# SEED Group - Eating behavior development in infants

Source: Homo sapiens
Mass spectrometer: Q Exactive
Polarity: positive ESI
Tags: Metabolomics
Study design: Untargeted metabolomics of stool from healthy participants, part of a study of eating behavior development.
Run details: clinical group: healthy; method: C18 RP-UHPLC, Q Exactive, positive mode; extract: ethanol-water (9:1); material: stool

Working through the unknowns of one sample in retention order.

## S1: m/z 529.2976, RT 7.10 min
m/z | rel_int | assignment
529.2950 | 100 | C25H46NaO10+ (precursor)
458.2811 | 4 | 
457.2766 | 39 | 
399.2708 | 2 | C20H40NaO6+
303.1030 | 2 | C11H20NaO8+
275.1095 | 12 | C10H20NaO7+
255.2316 | 7 | C16H31O2+
227.2002 | 2 | C14H27O2+
171.1380 | 8 | C10H19O2+
133.0860 | 3 | 
89.0596 | 7 | C4H9O2+
87.0440 | 3 | C4H7O2+
73.0284 | 2 | C3H5O2+
57.0702 | 3 | C4H9+
-> Likely formula C25H46O10 ([M+Na]+, ion C25H46NaO10+).

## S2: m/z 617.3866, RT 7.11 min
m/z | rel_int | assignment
617.3873 | 100 | C30H58NaO11+ (precursor)
291.2313 | 9 | C19H31O2+
247.2055 | 7 | C17H27O+
177.1121 | 9 | C8H17O4+
165.0912 | 6 | C10H13O2+
133.0859 | 28 | 
121.0647 | 8 | C8H9O+
89.0597 | 49 | C4H9O2+
87.0441 | 13 | C4H7O2+
85.1012 | 13 | C6H13+
80.0545 | 4 | 
73.0286 | 39 | C3H5O2+
71.0858 | 21 | C5H11+
57.0703 | 12 | C4H9+
-> Likely formula C30H58O11 ([M+Na]+, ion C30H58NaO11+).
Candidates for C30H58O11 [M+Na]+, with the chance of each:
- 26% CCCCCCCCCCCC(=O)OCCOCCOCCOCCOCCOCCOCCOCCOC(C)=O
- 74% none of these

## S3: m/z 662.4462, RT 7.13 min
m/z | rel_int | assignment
291.2312 | 24 | C19H31O2+
285.2571 | 15 | C21H33+
247.2052 | 20 | C17H27O+
165.0909 | 10 | C10H13O2+
147.0803 | 10 | C10H11O+
133.0858 | 31 | 
121.0647 | 20 | C8H9O+
95.0854 | 10 | C7H11+
89.0597 | 49 | C4H9O2+
87.0441 | 23 | C4H7O2+
85.1012 | 25 | C6H13+
73.0286 | 100 | C3H5O2+
71.0857 | 39 | C5H11+
57.0703 | 17 | C4H9+
-> Likely formula C34H60O11 ([M+NH4]+, ion C34H64NO11+).

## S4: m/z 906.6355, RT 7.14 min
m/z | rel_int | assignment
256.2354 | 8 | 
255.2316 | 100 | C16H31O2+
177.1119 | 4 | C8H17O4+
133.0860 | 16 | 
89.0597 | 30 | C4H9O2+
87.0441 | 6 | C4H7O2+
81.0700 | 2 | 
57.0703 | 2 | 
-> [M+NH4]+ of C44H88O17; probably CCCCCCCCCCCCCC(=O)OCCOCCOCCOCCOCCOCCOCCOCCOCCOCCOCCOCCOCCOCCOCCO or a near isomer. Class: Fatty Acyls.
Candidates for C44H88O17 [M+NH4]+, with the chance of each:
- 77% CCCCCCCCCCCCCC(=O)OCCOCCOCCOCCOCCOCCOCCOCCOCCOCCOCCOCCOCCOCCOCCO
- 23% none of these

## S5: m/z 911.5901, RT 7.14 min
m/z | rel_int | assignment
159.1167 | 12 | C12H15+
133.0859 | 37 | 
119.0856 | 17 | C9H11+
117.0700 | 11 | C9H9+
107.0854 | 14 | C8H11+
105.0700 | 25 | C8H9+
95.0855 | 36 | C7H11+
93.0698 | 28 | C7H9+
91.0543 | 27 | C7H7+
89.0597 | 100 | C4H9O2+
87.0443 | 46 | C4H7O2+
79.0545 | 14 | C6H7+
71.0858 | 12 | C5H11+
67.0547 | 15 | C5H7+
-> [M+Na]+ of C44H88O17; probably CCCCCCCCCCCCCC(=O)OCCOCCOCCOCCOCCOCCOCCOCCOCCOCCOCCOCCOCCOCCOCCO or a near isomer. Class: Fatty Acyls. This ion alone may not settle the call.

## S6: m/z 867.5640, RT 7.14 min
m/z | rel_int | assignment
867.5626 | 100 | C42H84NaO16+ (precursor)
639.3581 | 7 | C28H56NaO14+
133.1009 | 8 | 
133.0858 | 32 | 
131.0856 | 8 | C10H11+
91.0542 | 8 | C7H7+
89.0597 | 69 | C4H9O2+
87.0440 | 37 | C4H7O2+
85.1015 | 7 | C6H13+
79.0543 | 8 | C6H7+
73.0649 | 7 | C4H9O+
71.0859 | 14 | C5H11+
67.0547 | 8 | C5H7+
57.0704 | 15 | C4H9+
-> Tentatively CCCCCCCCCCCCCC(=O)OCCOCCOCCOCCOCCOCCOCCOCCOCCOCCOCCOCCOCCOCCO or a related isomer (C42H84O16, [M+Na]+). This ion alone may not settle the call.

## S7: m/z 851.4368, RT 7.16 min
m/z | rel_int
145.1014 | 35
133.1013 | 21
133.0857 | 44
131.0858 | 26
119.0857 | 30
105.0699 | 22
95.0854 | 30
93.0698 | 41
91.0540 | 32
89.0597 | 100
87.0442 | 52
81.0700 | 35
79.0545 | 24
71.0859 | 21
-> Low-mass fragments fit 145.1014 C11H13+, 131.0858 C10H11+, 119.0857 C9H11+, 105.0699 C8H9+, 95.0854 C7H11+, 93.0698 C7H9+, 91.0540 C7H7+, 89.0597 C4H9O2+, 87.0442 C4H7O2+, 81.0700 C6H9+, 79.0545 C6H7+, 71.0859 C5H11+. Formula: undetermined. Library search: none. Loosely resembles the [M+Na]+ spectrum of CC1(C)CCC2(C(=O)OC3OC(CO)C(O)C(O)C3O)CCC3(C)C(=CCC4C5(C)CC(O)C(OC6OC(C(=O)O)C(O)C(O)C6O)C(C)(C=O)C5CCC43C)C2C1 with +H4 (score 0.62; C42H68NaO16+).

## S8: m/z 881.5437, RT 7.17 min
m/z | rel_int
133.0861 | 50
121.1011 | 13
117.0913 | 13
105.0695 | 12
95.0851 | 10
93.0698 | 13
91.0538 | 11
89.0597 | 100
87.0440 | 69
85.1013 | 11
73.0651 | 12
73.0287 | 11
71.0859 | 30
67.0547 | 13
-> Low-mass fragments fit 121.1011 C9H13+, 117.0913 C6H13O2+, 105.0695 C8H9+, 95.0851 C7H11+, 93.0698 C7H9+, 91.0538 C7H7+, 89.0597 C4H9O2+, 87.0440 C4H7O2+, 85.1013 C6H13+, 73.0651 C4H9O+, 73.0287 C3H5O2+, 71.0859 C5H11+, 67.0547 C5H7+. Formula: undetermined. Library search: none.

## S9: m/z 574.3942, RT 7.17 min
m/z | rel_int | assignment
403.2333 | 10 | C20H35O8+
291.2313 | 32 | C19H31O2+
247.2054 | 24 | C17H27O+
177.1122 | 12 | C8H17O4+
165.0911 | 22 | C10H13O2+
147.0804 | 13 | C10H11O+
133.0858 | 43 | 
121.0647 | 36 | C8H9O+
89.0597 | 69 | C4H9O2+
87.0441 | 18 | C4H7O2+
85.1012 | 31 | C6H13+
73.0286 | 100 | C3H5O2+
71.0858 | 50 | C5H11+
57.0703 | 19 | C4H9+
-> Tentatively CCCCCCCCCc1ccc(OCCOCCOCCOCCOCCOCCOCCC(=O)O)cc1 or a related isomer (C30H52O9, [M+NH4]+).
Candidates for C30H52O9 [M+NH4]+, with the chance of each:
- 21% CCCCCCCCCc1ccc(OCCOCCOCCOCCOCCOCCOCCC(=O)O)cc1
- 5% CCCCCCCCCc1ccc(OCCOCCOCCOCCOCCOCCOCCOC=O)cc1 (in silico)
- 74% none of these

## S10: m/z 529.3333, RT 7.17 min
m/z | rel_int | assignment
529.3348 | 100 | C26H50NaO9+ (precursor)
329.1572 | 1 | C14H26NaO7+
177.1122 | 2 | C8H17O4+
165.0911 | 1 | C10H13O2+
133.0859 | 7 | 
121.0642 | 2 | C8H9O+
102.0677 | 1 | 
89.0597 | 12 | C4H9O2+
87.0441 | 2 | C4H7O2+
85.1012 | 2 | C6H13+
80.0546 | 1 | 
73.0286 | 5 | C3H5O2+
71.0858 | 3 | C5H11+
57.0703 | 3 | C4H9+
-> Likely formula C26H50O9 ([M+Na]+, ion C26H50NaO9+). A better scan would help confirm this.

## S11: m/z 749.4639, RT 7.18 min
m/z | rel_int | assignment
749.4659 | 100 | C36H70NaO14+ (precursor)
311.2716 | 36 | 
133.0859 | 42 | 
131.0853 | 27 | C10H11+
119.0855 | 26 | C9H11+
115.0753 | 37 | C6H11O2+
105.0696 | 26 | C8H9+
95.0854 | 30 | C7H11+
93.0698 | 25 | C7H9+
89.0596 | 79 | C4H9O2+
87.0440 | 68 | C4H7O2+
81.0700 | 32 | C6H9+
73.0286 | 42 | C3H5O2+
71.0858 | 28 | C5H11+
-> Likely formula C36H70O14 ([M+Na]+, ion C36H70NaO14+). This ion alone may not settle the call.

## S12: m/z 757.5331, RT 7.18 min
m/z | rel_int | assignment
325.2723 | 3 | 
256.2350 | 8 | 
255.2316 | 100 | C16H31O2+
177.1113 | 4 | 
133.0858 | 16 | 
95.0856 | 3 | 
93.0698 | 2 | 
89.0597 | 29 | C4H9O2+
87.0441 | 9 | C4H7O2+
85.1010 | 2 | 
81.0699 | 3 | 
71.0856 | 4 | 
57.0703 | 4 | 
-> [M+H]+ of C38H76O14; probably CCCCCCCCCCCCCC(=O)OCCOCCOCCOCCOCCOCCOCCOCCOCCOCCOCCOCCO or a near isomer.
Candidates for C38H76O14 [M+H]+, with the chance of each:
- 72% CCCCCCCCCCCCCC(=O)OCCOCCOCCOCCOCCOCCOCCOCCOCCOCCOCCOCCO
- 28% none of these

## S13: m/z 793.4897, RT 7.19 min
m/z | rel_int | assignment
793.4942 | 68 | C38H74NaO15+ (precursor)
447.3488 | 17 | 
177.1125 | 9 | C8H17O4+
133.0860 | 51 | 
107.0856 | 8 | C8H11+
95.0854 | 9 | C7H11+
93.0699 | 10 | C7H9+
89.0597 | 100 | C4H9O2+
87.0439 | 44 | C4H7O2+
85.1013 | 10 | C6H13+
79.0544 | 8 | C6H7+
73.0287 | 16 | C3H5O2+
71.0857 | 30 | C5H11+
67.0546 | 17 | C5H7+
-> Likely formula C38H74O15 ([M+Na]+, ion C38H74NaO15+). This ion alone may not settle the call.

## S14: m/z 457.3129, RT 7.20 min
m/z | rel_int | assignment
457.3148 | 100 | C23H46NaO7+ (precursor)
252.8773 | 3 | 
227.2010 | 4 | C14H27O2+
184.8889 | 4 | 
135.1166 | 4 | C10H15+
121.1009 | 4 | C9H13+
119.0854 | 4 | C9H11+
109.1012 | 4 | C8H13+
107.0857 | 5 | C8H11+
95.0857 | 11 | C7H11+
91.0542 | 4 | C7H7+
87.0440 | 6 | C4H7O2+
81.0700 | 11 | C6H9+
67.0546 | 3 | C5H7+
-> Likely formula C23H46O7 ([M+Na]+, ion C23H46NaO7+). This ion alone may not settle the call.

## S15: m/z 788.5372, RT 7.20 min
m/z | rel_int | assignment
313.2373 | 4 | 
256.2347 | 7 | 
255.2317 | 100 | C16H31O2+
133.0858 | 14 | 
131.0699 | 2 | 
103.0390 | 14 | C4H7O3+
95.0854 | 3 | 
89.0597 | 21 | C4H9O2+
87.0441 | 7 | C4H7O2+
85.1012 | 2 | 
81.0700 | 3 | 
73.0286 | 3 | 
71.0856 | 4 | 
57.0704 | 3 | 
-> Likely formula C38H74O15 ([M+NH4]+, ion C38H78NO15+).
Candidates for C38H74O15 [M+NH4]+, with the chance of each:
- 19% CCCCCCCCCCCCCC(=O)OCCOCCOCCOCCOCCOCCOCCOCCOCCOCCOCCOCC(=O)O (in silico)
- 81% none of these

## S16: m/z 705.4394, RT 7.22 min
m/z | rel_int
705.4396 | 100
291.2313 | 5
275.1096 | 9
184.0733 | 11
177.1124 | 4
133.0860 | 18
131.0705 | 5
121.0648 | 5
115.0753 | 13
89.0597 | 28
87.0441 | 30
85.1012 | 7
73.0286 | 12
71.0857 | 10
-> Low-mass fragments fit 131.0705 C6H11O3+, 89.0597 C4H9O2+, 87.0441 C4H7O2+, 85.1012 C6H13+, 73.0286 C3H5O2+, 71.0857 C5H11+. Formula: undetermined. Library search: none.

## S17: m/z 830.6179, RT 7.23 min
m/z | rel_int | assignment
447.3457 | 5 | C28H47O4+
227.2009 | 7 | C14H27O2+
157.1223 | 46 | C9H17O2+
133.0860 | 4 | 
117.0910 | 9 | C6H13O2+
115.0753 | 17 | C6H11O2+
101.0960 | 7 | C6H13O+
99.0804 | 21 | C6H11O+
97.0647 | 4 | 
89.0596 | 7 | C4H9O2+
87.0441 | 6 | C4H7O2+
81.0700 | 8 | C6H9+
59.0495 | 37 | C3H7O+
57.0339 | 100 | C3H5O+
-> Ion formula probably C42H88NO14+.
Candidates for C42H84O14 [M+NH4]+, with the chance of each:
- 8% C=CCOCC(C)OCC(C)OCC(C)OCC(C)OCC(C)OCC(C)OCC(C)OCC(C)OCC(C)OCC(C)OCC(C)OCC(C)OCC(C)O (in silico)
- 5% C=CCOC(C)COC(C)COC(C)COC(C)COC(C)COC(C)COC(C)COC(C)COC(C)COC(C)COC(C)COC(C)COC(C)CO (in silico)
- 87% none of these

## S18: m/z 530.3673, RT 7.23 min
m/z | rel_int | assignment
359.2063 | 40 | C18H31O7+
291.2312 | 38 | C19H31O2+
247.2052 | 42 | C17H27O+
209.1172 | 16 | C12H17O3+
165.0909 | 47 | C10H13O2+
147.0803 | 21 | C10H11O+
133.0858 | 69 | 
121.0647 | 66 | C8H9O+
89.0597 | 99 | 
87.0440 | 20 | C4H7O2+
85.1012 | 41 | C6H13+
73.0286 | 100 | C3H5O2+
71.0858 | 73 | C5H11+
57.0703 | 30 | C4H9+
-> Tentatively CCCCCCCCc1ccc(OCCOCCOCCOCCOCCOCCOCC=O)cc1 or a related isomer (C28H48O8, [M+NH4]+).

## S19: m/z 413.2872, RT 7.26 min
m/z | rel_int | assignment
413.2901 | 100 | C23H41O6+ (precursor)
233.2258 | 41 | C17H29+
163.1481 | 22 | C12H19+
149.1325 | 33 | C11H17+
135.1164 | 25 | C10H15+
123.1169 | 23 | C9H15+
121.1010 | 37 | C9H13+
109.1010 | 33 | C8H13+
107.0853 | 26 | C8H11+
95.0854 | 64 | C7H11+
93.0699 | 27 | C7H9+
81.0700 | 55 | C6H9+
79.0541 | 16 | C6H7+
67.0545 | 33 | C5H7+
-> Ion formula probably C23H41O6+.
Candidates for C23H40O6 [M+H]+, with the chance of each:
- 22% 2,4-diacetyloxyheptadec-16-enyl acetate, C=CCCCCCCCCCCCC(CC(COC(C)=O)OC(C)=O)OC(C)=O
- 78% none of these

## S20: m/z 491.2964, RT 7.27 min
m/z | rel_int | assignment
491.2986 | 100 | C26H44NaO7+ (precursor)
234.2291 | 6 | 
233.2263 | 19 | C17H29+
163.1481 | 8 | C12H19+
149.1325 | 10 | C11H17+
135.1167 | 9 | C10H15+
123.1168 | 7 | C9H15+
121.1012 | 10 | C9H13+
109.1012 | 9 | C8H13+
107.0856 | 6 | C8H11+
95.0855 | 16 | C7H11+
93.0699 | 6 | C7H9+
81.0700 | 15 | C6H9+
67.0545 | 9 | C5H7+
-> Ion formula probably C26H44NaO7+. This ion alone may not settle the call.

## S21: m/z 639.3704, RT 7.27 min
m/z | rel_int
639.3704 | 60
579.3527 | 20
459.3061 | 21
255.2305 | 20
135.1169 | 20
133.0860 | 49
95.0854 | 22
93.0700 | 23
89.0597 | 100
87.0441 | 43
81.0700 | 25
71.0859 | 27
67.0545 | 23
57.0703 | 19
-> Losses from the precursor: C6H12O6 to 459.3061. Low-mass fragments fit 135.1169 C10H15+, 95.0854 C7H11+, 93.0700 C7H9+, 89.0597 C4H9O2+, 87.0441 C4H7O2+, 81.0700 C6H9+, 71.0859 C5H11+, 67.0545 C5H7+, 57.0703 C4H9+. Candidate ion formulas, none certain: C32H56NaO11+ 0.13. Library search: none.

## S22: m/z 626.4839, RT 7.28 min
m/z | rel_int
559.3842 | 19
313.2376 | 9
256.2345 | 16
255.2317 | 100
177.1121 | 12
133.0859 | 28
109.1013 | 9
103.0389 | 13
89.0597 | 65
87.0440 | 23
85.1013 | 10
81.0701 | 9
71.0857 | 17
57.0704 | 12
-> Low-mass fragments fit 109.1013 C8H13+, 103.0389 C4H7O3+, 89.0597 C4H9O2+, 87.0440 C4H7O2+, 85.1013 C6H13+, 81.0701 C6H9+, 71.0857 C5H11+, 57.0704 C4H9+. Candidate ion formulas, none certain: C32H68NO10+ 0.08. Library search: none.

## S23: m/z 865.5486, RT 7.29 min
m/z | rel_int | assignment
177.1119 | 22 | C8H17O4+
159.1167 | 11 | C12H15+
133.1010 | 10 | 
133.0859 | 51 | 
131.0857 | 19 | C10H11+
105.0696 | 19 | C8H9+
95.0854 | 10 | C7H11+
91.0541 | 26 | C7H7+
89.0597 | 100 | C4H9O2+
87.0439 | 60 | C4H7O2+
81.0699 | 11 | C6H9+
79.0545 | 10 | C6H7+
71.0858 | 19 | C5H11+
57.0704 | 10 | C4H9+
-> Likely formula C42H82O16 ([M+Na]+, ion C42H82NaO16+). This ion alone may not settle the call.

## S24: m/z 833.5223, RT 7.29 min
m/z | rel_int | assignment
337.2888 | 69 | C25H37+
199.1326 | 43 | C11H19O3+
159.1165 | 43 | C12H15+
145.1012 | 43 | C11H13+
133.0858 | 42 | 
131.0856 | 45 | C10H11+
119.0856 | 53 | C9H11+
105.0699 | 45 | C8H9+
95.0857 | 53 | C7H11+
93.0700 | 48 | C7H9+
89.0597 | 100 | C4H9O2+
87.0440 | 45 | C4H7O2+
81.0700 | 67 | C6H9+
73.0652 | 70 | C4H9O+
-> Likely formula C41H78O15 ([M+Na]+, ion C41H78NaO15+). This ion alone may not settle the call.

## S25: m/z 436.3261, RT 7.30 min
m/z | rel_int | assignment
401.2893 | 6 | C22H41O6+ (H2O + NH3 lost)
377.2662 | 2 | 
256.2349 | 6 | 
255.2316 | 100 | C16H31O2+
227.2005 | 10 | C14H27O2+
98.9842 | 9 | 
87.0442 | 3 | 
57.0703 | 2 | 
-> Likely formula C22H42O7 ([M+NH4]+, ion C22H46NO7+).
Candidates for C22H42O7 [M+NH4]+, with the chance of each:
- 16% CCCCCCCCCCCCCC(=O)OCCOCCOCCOCC(=O)O (in silico)
- 9% 2-[2-[2-(2-acetyloxyethoxy)ethoxy]ethoxy]ethyl dodecanoate, CCCCCCCCCCCC(=O)OCCOCCOCCOCCOC(C)=O
- 75% none of these

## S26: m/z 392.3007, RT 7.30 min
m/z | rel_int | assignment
307.3102 | 6 | 
256.2351 | 7 | 
255.2316 | 100 | C16H31O2+
227.2007 | 8 | C14H27O2+
199.1689 | 3 | 
167.0340 | 7 | 
150.0268 | 13 | 
149.0233 | 74 | 
132.1019 | 13 | 
95.0854 | 6 | C7H11+
86.0965 | 24 | 
81.0699 | 7 | C6H9+
71.0859 | 11 | C5H11+
57.0703 | 9 | C4H9+
-> Ion formula probably C20H42NO6+.

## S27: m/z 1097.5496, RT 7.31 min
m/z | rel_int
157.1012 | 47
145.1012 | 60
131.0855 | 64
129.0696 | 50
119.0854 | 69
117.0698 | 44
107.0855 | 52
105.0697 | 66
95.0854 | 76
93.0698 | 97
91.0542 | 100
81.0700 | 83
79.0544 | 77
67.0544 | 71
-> Low-mass fragments fit 157.1012 C12H13+, 145.1012 C11H13+, 131.0855 C10H11+, 129.0696 C10H9+, 119.0854 C9H11+, 117.0698 C9H9+, 107.0855 C8H11+, 105.0697 C8H9+, 95.0854 C7H11+, 93.0698 C7H9+, 91.0542 C7H7+, 81.0700 C6H9+, 79.0544 C6H7+, 67.0544 C5H7+. Formula: undetermined. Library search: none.

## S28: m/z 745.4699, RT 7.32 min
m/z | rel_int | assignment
745.4709 | 100 | C37H70NaO13+ (precursor)
227.2012 | 6 | C14H27O2+
199.1332 | 5 | C11H19O3+
177.1119 | 4 | C8H17O4+
147.1170 | 3 | C11H15+
133.1013 | 3 | 
133.0859 | 12 | 
131.0859 | 3 | C10H11+
95.0856 | 7 | C7H11+
89.0597 | 23 | C4H9O2+
87.0441 | 12 | C4H7O2+
81.0701 | 5 | C6H9+
71.0858 | 4 | C5H11+
57.0704 | 6 | C4H9+
-> Likely formula C37H70O13 ([M+Na]+, ion C37H70NaO13+). This ion alone may not settle the call.

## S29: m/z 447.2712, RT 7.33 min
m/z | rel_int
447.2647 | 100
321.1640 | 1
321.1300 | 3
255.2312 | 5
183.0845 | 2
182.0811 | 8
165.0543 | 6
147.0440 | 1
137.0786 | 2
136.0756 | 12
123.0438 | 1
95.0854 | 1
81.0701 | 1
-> Low-mass fragments fit 95.0854 C7H11+, 81.0701 C6H9+. Formula: undetermined. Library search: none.
